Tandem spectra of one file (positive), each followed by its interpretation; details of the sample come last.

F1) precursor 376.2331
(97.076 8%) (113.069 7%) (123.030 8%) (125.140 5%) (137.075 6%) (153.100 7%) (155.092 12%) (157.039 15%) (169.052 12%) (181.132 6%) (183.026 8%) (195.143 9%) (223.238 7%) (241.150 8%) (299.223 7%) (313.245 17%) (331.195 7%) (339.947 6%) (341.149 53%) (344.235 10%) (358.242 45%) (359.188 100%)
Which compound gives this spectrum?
The ion is C18H34NO7+. A better scan would help confirm this. Some main peaks are unassigned, so the spectrum may be mixed. It comes off at 5.4 min.

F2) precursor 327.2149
(123.028 5%)[C3H7O5+] (169.169 4%) (177.114 4%) (239.237 7%)[C16H31O+ (C2O4 lost)] (251.032 10%) (253.276 5%) (267.264 11%) (281.275 5%) (291.218 6%) (295.190 100%)[C17H27O4+ (CH4O lost)] (309.205 38%)[C18H29O4+ (H2O lost)] (310.252 5%)
Annotation?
Ion formula probably C18H31O5+. It comes off at 6.4 min.

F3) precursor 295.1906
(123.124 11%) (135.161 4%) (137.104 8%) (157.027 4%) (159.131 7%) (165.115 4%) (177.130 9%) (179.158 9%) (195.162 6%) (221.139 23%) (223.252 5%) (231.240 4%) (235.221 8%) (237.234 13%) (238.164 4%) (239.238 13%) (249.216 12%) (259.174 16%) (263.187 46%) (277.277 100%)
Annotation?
The ion is C17H27O4+. A better scan would help confirm this. Some main peaks are unassigned, so the spectrum may be mixed. It comes off at 6.0 min.

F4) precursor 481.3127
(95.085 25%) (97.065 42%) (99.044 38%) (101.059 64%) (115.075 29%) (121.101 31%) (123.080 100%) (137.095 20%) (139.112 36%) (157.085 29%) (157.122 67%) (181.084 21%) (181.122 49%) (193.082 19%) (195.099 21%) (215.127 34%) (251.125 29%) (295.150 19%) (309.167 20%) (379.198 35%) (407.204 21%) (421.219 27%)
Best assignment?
Small ions: 121.101 C9H13+, 95.085 C7H11+. No formula scored well. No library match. It comes off at 5.5 min.

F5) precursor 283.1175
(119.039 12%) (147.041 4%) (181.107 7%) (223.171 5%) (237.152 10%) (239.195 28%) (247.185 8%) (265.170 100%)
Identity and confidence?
Ion formula probably C14H19O6+. A better scan would help confirm this. Some main peaks are unassigned, so the spectrum may be mixed. It comes off at 6.3 min.

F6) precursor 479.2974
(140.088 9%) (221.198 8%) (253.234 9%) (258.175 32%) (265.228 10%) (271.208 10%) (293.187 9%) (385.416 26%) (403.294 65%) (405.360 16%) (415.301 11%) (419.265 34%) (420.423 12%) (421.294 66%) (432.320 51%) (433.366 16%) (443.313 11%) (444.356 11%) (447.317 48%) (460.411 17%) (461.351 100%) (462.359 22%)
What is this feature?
Ion formula probably C27H43O7+. A better scan would help confirm this. Some main peaks are unassigned, so the spectrum may be mixed. It comes off at 5.8 min.

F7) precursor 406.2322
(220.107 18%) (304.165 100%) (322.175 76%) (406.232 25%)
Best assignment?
Ranked ion formulas (unconfirmed): C21H32N3O5+ 0.57. If right, neutral C21H31N3O5, [M+H]+. Assuming C21H32N3O5+: assigned ions: 322.175 C16H24N3O4+, 304.165 C16H22N3O3+, 220.107 C11H14N3O2+. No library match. It comes off at 5.6 min.

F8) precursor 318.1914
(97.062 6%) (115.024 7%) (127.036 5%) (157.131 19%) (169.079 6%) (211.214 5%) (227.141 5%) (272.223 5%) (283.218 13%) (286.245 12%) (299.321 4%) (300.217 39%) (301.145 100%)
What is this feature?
Ion formula probably C15H28NO6+. A better scan would help confirm this. It comes off at 6.0 min.

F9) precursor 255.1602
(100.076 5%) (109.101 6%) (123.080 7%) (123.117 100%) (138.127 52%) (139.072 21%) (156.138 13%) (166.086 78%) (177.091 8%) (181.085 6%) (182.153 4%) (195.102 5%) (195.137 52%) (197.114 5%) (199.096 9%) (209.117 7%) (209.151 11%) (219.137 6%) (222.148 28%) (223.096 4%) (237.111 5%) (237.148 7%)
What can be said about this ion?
Small ions: 138.127 C9H16N+, 123.117 C9H15+, 109.101 C8H13+. No formula scored well. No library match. It comes off at 5.1 min.

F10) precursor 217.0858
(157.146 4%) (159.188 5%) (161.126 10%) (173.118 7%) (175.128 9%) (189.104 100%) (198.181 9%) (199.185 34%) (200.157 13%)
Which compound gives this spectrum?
The ion is C13H13O3+. A better scan would help confirm this. Some main peaks are unassigned, so the spectrum may be mixed. It comes off at 5.8 min.

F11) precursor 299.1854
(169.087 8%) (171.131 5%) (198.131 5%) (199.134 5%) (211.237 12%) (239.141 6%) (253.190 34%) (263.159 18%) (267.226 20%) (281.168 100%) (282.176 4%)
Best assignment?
Ion formula probably C16H27O5+. Some main peaks are unassigned, so the spectrum may be mixed. It comes off at 5.6 min.

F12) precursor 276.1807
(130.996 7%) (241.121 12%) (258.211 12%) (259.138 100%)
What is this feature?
Ion formula probably C13H26NO5+. Another ion of the same compound would help confirm this. Some main peaks are unassigned, so the spectrum may be mixed. It comes off at 5.2 min.

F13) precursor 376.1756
(91.054 100%)[C7H7+] (105.033 10%)[C7H5O+] (107.049 19%)[C7H7O+] (111.044 12%)[C6H7O2+] (129.054 26%)[C6H9O3+] (147.064 64%)[C6H11O4+] (191.105 7%)[C12H15O2+ (C8H11NO4 lost)] (209.117 7%)[C12H17O3+ (C8H9NO3 lost)] (253.108 5%) (275.173 9%) (292.176 8%) (302.184 4%) (358.212 5%) (359.231 10%)
What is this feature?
C20H26NO6+; most likely C20H22O6 as [M+NH4]+. No structure assigned. It comes off at 6.4 min.
Possible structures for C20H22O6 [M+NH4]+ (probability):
  0.13 OCC(O)C1OC(c2ccccc2)OC2COC(c3ccccc3)OC21
  0.08 OC1COC(c2ccccc2)OC1C(O)C1COC(c2ccccc2)O1
  0.08 OCC1OC(c2ccccc2)OC2C(CO)OC(c3ccccc3)OC12
  0.07 OC(C1COC(c2ccccc2)O1)C(O)C1COC(c2ccccc2)O1
  0.05 OC1COC(c2ccccc2)OC(C2COC(c3ccccc3)O2)C1O
  0.59 other

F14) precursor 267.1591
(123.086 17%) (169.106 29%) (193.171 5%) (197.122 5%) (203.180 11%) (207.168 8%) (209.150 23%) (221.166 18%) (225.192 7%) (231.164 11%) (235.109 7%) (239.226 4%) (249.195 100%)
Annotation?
The ion is C15H23O4+. A better scan would help confirm this. Some main peaks are unassigned, so the spectrum may be mixed. It comes off at 5.6 min.

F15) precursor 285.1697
(98.984 25%) (109.101 11%)[C8H13+ (C7H12O5 lost)] (121.101 11%)[C9H13+ (C6H12O5 lost)] (125.000 33%) (137.059 15%)[C8H9O2+ (C7H16O3 lost)] (139.075 19%)[C8H11O2+ (C7H14O3 lost)] (151.075 18%)[C9H11O2+ (C6H14O3 lost)] (151.148 26%)[C11H19+ (C4H6O5 lost)] (160.976 59%) (165.090 21%)[C10H13O2+ (C5H12O3 lost)] (175.148 13%)[C13H19+ (C2H6O5 lost)] (183.065 31%)[C9H11O4+ (C6H14O lost)] (211.096 12%)[C11H15O4+ (C4H10O lost)] (211.169 16%)[C13H23O2+ (C2H2O3 lost)] (221.153 16%)[C14H21O2+ (CH2O2 + H2O lost)] (222.968 61%) (223.169 10%)[C14H23O2+ (CH2O3 lost)] (227.175 13%) (239.163 100%)[C14H23O3+ (CH2O2 lost)] (249.148 19%)[C15H21O3+ (2 H2O lost)] (267.158 60%)[C15H23O4+ (H2O lost)] (285.167 77%)[C15H25O5+ precursor]
What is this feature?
Tentatively Dihydroartemisinin, CC1CCC2C(C)C(O)OC3OC4(C)CCC1C32OO4 (C15H24O5, [M+H]+). A better scan would help confirm this. It comes off at 5.8 min.
Possible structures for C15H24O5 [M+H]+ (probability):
  0.54 Dihydroartemisinin, CC1CCC2C(C)C(O)OC3OC4(C)CCC1C32OO4
  0.11 CC1CCC2C(C)C(O)OC3OCC4(C)CC1C32OO4
  0.06 CC1CCC2C(C)(O)COC3OC4(C)CCC1C32OO4
  0.29 other

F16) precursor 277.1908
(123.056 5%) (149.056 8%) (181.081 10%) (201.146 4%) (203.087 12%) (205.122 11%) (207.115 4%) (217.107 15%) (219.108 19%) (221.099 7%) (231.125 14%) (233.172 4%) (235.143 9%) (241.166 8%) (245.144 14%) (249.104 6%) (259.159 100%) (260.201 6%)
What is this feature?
Ion formula probably C16H25N2O2+. A better scan would help confirm this. It comes off at 6.5 min.

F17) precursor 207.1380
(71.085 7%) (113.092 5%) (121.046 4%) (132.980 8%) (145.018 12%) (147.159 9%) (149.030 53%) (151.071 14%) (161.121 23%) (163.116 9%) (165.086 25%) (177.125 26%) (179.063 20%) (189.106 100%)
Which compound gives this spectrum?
The ion is C13H19O2+. A better scan would help confirm this. Some main peaks are unassigned, so the spectrum may be mixed. It comes off at 5.9 min.

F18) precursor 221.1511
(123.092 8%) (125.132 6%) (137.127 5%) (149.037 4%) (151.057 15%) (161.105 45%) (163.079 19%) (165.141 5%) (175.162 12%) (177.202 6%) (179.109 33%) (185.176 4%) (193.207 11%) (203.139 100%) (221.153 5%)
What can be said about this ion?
Ion formula probably C12H22NaO2+. Another ion of the same compound would help confirm this. Some main peaks are unassigned, so the spectrum may be mixed. It comes off at 5.3 min.

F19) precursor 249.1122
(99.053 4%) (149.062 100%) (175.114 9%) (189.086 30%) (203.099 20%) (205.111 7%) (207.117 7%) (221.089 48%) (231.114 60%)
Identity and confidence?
Ion formula probably C14H17O4+. Some main peaks are unassigned, so the spectrum may be mixed. It comes off at 6.0 min.

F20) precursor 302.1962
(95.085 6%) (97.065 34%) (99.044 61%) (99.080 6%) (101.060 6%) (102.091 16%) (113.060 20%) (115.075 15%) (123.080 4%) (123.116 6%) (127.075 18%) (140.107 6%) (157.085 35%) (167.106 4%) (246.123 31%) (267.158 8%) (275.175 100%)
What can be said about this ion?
Small ions: 123.116 C9H15+, 95.085 C7H11+. No formula scored well. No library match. It comes off at 6.1 min.

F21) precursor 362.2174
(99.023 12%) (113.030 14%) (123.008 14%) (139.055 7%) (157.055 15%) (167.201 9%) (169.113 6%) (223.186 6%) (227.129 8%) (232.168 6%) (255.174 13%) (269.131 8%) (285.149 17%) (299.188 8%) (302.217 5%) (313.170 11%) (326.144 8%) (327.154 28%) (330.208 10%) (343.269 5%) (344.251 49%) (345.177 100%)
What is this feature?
Ion formula probably C17H32NO7+. A better scan would help confirm this. It comes off at 5.9 min.

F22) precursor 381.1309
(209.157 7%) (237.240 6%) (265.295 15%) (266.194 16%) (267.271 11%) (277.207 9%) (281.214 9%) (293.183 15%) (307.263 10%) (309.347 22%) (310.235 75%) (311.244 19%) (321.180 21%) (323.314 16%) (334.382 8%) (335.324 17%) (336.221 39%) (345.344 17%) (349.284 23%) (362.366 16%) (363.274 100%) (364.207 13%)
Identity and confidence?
Ion formula probably C20H22NaO6+. Another ion of the same compound would help confirm this. It comes off at 6.5 min.

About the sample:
Source: Homo sapiens
Acquired on: LTQ Orbitrap Velos
Time: 36 h
Material: primary lung fibroblasts
Method: lipidomics LC-MS/MS, HSST3 column, positive mode
Treatment: icMERS-CoV infection
Data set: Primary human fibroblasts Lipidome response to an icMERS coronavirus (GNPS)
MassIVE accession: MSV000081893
